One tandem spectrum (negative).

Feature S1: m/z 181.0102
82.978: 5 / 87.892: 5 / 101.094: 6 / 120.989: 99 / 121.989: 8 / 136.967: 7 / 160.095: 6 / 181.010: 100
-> Best ion formula, uncertain: C3H5N2O7-. (p = 0.69).
